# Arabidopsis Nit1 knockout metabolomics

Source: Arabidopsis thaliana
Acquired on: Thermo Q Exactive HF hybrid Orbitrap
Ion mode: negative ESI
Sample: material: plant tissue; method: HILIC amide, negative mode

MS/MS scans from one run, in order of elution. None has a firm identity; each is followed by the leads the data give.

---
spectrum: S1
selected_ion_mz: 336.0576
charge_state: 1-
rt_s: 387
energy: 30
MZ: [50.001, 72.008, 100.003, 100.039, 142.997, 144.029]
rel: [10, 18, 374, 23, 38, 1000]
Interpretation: No confident formula. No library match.

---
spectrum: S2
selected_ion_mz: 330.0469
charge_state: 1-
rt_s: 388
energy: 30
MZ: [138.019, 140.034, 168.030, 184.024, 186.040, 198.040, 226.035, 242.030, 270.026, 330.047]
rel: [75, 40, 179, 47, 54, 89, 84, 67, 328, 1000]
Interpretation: Precursor loses C2H4O2 to 270.026. Ranked ion formulas (unconfirmed): C12H12NO10- (score 0.71, explains 100%). Top candidate: [M-H]- of C12H13NO10. Assuming C12H12NO10-: fragment formulas: 270.026 C10H8NO8-, 242.030 C9H8NO7-, 226.035 C9H8NO6-, 198.040 C8H8NO5-, 186.040 C7H8NO5-, 184.024 C7H6NO5-, 168.030 C7H6NO4-, 140.034 C6H6NO3-, 138.019 C6H4NO3-. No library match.

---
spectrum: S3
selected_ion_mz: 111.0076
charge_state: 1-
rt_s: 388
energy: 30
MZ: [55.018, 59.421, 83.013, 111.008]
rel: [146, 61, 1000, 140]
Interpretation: Likely formula C5H4O3 ([M-H]-, ion C5H3O3-). A better scan would help confirm this. (p = 0.78).
Fragment ions: m/z 55.018 C3H3O- loss of C2O2; m/z 83.013 C4H3O2- loss of CO; m/z 111.008 C5H3O3- (precursor)

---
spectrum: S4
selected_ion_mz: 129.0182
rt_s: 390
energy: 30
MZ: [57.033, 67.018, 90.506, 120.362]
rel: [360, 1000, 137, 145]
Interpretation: The ion is C5H5O4-. (p = 1.00).
Fragment ions: m/z 57.033 C3H5O- loss of C2O3; m/z 67.018 C4H3O- loss of CH2O3

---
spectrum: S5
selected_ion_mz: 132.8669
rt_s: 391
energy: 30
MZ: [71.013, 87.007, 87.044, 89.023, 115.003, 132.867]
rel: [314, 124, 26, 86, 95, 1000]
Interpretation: No confident formula. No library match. The spectrum may be mixed.

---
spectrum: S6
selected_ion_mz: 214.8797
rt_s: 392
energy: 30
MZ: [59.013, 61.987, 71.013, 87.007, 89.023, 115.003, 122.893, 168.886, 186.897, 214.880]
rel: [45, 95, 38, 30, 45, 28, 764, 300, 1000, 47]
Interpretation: Likely inorganic or metal-containing ion. (p = 0.80)

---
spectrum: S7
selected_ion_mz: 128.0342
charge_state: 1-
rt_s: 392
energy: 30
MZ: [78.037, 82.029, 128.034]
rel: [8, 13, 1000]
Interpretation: Ion formula probably C5H6NO3-. A better scan would help confirm this. (p = 0.90).
Fragment ions: m/z 82.029 C4H4NO- loss of CH2O2; m/z 128.034 C5H6NO3- (precursor)

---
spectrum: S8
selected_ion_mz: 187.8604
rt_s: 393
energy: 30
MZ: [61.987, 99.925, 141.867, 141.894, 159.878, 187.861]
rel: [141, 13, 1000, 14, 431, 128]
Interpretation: Likely inorganic or metal-containing ion. (p = 0.80)
